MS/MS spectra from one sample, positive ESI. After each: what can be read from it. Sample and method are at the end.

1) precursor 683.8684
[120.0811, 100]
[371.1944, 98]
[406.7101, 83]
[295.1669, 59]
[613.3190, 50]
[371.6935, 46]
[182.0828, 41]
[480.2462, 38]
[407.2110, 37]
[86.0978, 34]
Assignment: By mass alone: 120.0811 C8H10N+, 86.0978 C5H12N+. Commonly read as 120.0811 (phenylalanine immonium), 86.0978 (leucine or isoleucine immonium), though other structures fit. Observed at 286 s.

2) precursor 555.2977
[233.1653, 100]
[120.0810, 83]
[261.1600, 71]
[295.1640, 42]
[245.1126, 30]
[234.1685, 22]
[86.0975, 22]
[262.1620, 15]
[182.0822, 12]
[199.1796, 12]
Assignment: By mass alone: 120.0810 C8H10N+, 86.0975 C5H12N+. Commonly read as 120.0810 (phenylalanine immonium), 86.0975 (leucine or isoleucine immonium), though other structures fit. Observed at 265 s.

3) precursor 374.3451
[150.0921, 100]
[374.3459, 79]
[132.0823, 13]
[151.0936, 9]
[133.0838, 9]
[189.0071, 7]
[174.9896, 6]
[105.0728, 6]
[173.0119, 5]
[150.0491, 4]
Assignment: By mass alone: 150.0921 C9H12NO+. Tentative formulas, best first: C25H44NO+ 0.20. Observed at 597 s.

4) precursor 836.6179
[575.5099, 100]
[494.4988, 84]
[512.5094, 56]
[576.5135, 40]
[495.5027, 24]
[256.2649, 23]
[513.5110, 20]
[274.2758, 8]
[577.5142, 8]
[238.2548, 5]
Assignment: Tentatively the lipid Hex2Cer 32:0;O2 (C44H85NO13, [M+H]+). A better scan would help confirm this. Observed at 583 s.
Assigned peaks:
238.2548 = C16H32N+
256.2649 = C16H34NO+
274.2758 = C16H36NO2+

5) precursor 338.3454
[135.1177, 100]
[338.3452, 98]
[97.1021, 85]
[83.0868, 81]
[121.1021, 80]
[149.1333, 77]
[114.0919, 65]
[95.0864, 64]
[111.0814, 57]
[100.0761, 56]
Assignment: By mass alone: 135.1177 C10H15+, 121.1021 C9H13+, 111.0814 C7H11O+, 97.1021 C7H13+, 95.0864 C7H11+, 83.0868 C6H11+. Observed at 584 s.

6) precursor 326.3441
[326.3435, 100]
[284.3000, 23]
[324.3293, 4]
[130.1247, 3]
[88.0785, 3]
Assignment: Composition C21H44NO+; not identified further. A better scan would help confirm this. Observed at 582 s.

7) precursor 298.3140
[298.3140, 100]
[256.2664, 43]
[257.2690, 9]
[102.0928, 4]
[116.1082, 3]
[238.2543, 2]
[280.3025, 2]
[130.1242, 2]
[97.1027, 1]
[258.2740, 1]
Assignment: Mass differences fit C3H6 to 256.2664. By mass alone: 116.1082 C6H14NO+. Observed at 555 s.

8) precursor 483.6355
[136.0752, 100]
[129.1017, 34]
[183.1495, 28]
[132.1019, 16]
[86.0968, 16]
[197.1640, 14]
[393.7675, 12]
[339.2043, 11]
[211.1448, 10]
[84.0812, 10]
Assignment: By mass alone: 86.0968 C5H12N+, 84.0812 C5H10N+. Commonly read as 86.0968 (leucine or isoleucine immonium), though other structures fit. Observed at 264 s.

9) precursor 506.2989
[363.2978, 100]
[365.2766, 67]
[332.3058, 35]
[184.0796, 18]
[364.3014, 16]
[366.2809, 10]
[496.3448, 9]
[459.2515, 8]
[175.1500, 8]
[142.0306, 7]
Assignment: Mass differences fit C2H8NO4P to 365.2766. Observed at 420 s.

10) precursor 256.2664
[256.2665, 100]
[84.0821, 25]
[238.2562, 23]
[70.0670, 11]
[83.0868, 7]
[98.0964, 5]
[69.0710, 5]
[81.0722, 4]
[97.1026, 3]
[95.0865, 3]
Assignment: Mass differences fit H2O to 238.2562. By mass alone: 84.0821 C5H10N+, 83.0868 C6H11+, 69.0710 C5H9+. Commonly read as 84.0821 (lysine or pipecolate immonium), though other structures fit. Observed at 551 s.

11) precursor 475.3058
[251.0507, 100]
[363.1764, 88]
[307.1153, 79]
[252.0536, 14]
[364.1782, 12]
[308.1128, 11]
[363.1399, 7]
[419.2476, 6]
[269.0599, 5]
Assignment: Tentative formulas, best first: C28H43O6+ 0.43. Observed at 498 s.

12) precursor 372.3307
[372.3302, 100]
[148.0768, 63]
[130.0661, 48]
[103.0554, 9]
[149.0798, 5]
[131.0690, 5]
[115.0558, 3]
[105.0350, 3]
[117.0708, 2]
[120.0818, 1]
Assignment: No annotation. Observed at 574 s.

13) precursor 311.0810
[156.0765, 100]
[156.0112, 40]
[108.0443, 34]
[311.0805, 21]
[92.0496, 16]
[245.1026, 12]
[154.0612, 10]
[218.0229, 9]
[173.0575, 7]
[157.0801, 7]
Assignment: Likely Sulfadimethoxine, COc1cc(NS(=O)(=O)c2ccc(N)cc2)nc(OC)n1 (C12H14N4O4S, [M+H]+). Likely class: Benzene and substituted derivatives. Observed at 261 s.
Assigned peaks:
92.0496 = C6H6N+ (*c1ccc(N)cc1)
108.0443 = C6H6NO+
154.0612 = C6H8N3O2+ (*Nc1cc(OC)nc(OC)n1)
156.0112 = C6H6NO2S+ (*S(=O)(=O)c1ccc(N)cc1)
156.0765 = C6H10N3O2+ (*Nc1cc(OC)nc(OC)n1)
218.0229 = C6H8N3O4S+ (*S(=O)(=O)Nc1cc(OC)nc(OC)n1)
245.1026 = C12H13N4O2+ (H2O2S lost)
311.0805 = C12H15N4O4S+ precursor
Candidates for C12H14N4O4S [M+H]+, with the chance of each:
Sulfadimethoxine, COc1cc(NS(=O)(=O)c2ccc(N)cc2)nc(OC)n1: 79%
sulphamoprine, COc1cc(OC)nc(NS(=O)(=O)c2ccc(N)cc2)n1: 9%
Sulfadoxine, COc1ncnc(NS(=O)(=O)c2ccc(N)cc2)c1OC: 5%
other: 7%

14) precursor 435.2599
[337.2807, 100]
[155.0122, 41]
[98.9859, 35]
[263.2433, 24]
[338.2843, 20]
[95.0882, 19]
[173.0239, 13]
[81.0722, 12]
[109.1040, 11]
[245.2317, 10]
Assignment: Mass differences fit H3PO4 to 337.2807. Observed at 429 s.

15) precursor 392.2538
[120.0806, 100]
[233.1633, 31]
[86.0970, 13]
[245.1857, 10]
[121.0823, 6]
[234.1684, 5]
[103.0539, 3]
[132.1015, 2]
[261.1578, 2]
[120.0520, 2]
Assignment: Tentatively Phe-Leu-Leu, CC(C)CC(NC(=O)C(CC(C)C)NC(=O)C(N)Cc1ccccc1)C(=O)O or a related isomer (C21H33N3O4, [M+H]+). Likely class: Polypeptides. Observed at 258 s.
Assigned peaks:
86.0970 = C5H12N+
120.0806 = C8H10N+
233.1633 = C14H21N2O+
245.1857 = C12H25N2O3+
Candidates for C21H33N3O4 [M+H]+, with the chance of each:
Phe-Leu-Leu, CC(C)CC(NC(=O)C(CC(C)C)NC(=O)C(N)Cc1ccccc1)C(=O)O: 34%
Phe-Leu-Ile, CCC(C)C(NC(=O)C(CC(C)C)NC(=O)C(N)Cc1ccccc1)C(=O)O: 14%
Phe-Ile-Leu, CCC(C)C(NC(=O)C(N)Cc1ccccc1)C(=O)NC(CC(C)C)C(=O)O: 8%
Phe-Ile-Ile, CCC(C)C(NC(=O)C(NC(=O)C(N)Cc1ccccc1)C(C)CC)C(=O)O: 5%
other: 39%

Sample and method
Source given for the study: food metagenome
Acquired on: maXis
Study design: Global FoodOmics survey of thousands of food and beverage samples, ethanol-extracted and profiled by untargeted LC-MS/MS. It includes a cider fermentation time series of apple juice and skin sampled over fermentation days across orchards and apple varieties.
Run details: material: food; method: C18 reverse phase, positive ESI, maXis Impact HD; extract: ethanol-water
Project: GFOP - Food - Plate1-26;28
Keywords: Food, Global FoodOmics, GFOP, Beverage
Repository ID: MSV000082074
